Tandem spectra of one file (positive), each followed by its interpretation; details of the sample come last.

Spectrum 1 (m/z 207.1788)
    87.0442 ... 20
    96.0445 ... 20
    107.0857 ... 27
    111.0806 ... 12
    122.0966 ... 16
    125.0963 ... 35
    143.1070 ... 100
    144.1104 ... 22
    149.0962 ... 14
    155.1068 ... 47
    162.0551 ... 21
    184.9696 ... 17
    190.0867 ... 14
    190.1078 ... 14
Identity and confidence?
Formula: undetermined. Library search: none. Elutes at 0.9 min.

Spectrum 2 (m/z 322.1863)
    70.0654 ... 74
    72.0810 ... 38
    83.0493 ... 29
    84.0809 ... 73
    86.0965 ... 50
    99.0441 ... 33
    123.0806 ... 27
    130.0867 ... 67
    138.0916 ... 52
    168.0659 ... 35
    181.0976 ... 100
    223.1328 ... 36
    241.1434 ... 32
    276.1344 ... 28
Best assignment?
Tentative composition C14H28NO7+. Another ion of the same compound would help confirm this. Elutes at 2.1 min.

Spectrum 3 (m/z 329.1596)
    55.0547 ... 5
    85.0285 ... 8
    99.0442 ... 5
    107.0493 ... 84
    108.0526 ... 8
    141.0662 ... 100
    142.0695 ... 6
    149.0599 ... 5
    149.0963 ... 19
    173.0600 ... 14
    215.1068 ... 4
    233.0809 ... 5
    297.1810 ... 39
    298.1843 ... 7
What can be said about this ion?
Neutral losses: C6H12O6 to 149.0963. C16H25O7+; most likely C16H24O7 as [M+H]+. No structure assigned. Elutes at 2.5 min.

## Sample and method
Organism or sample type: Homo sapiens
Mass spectrometer: Q Exactive
Study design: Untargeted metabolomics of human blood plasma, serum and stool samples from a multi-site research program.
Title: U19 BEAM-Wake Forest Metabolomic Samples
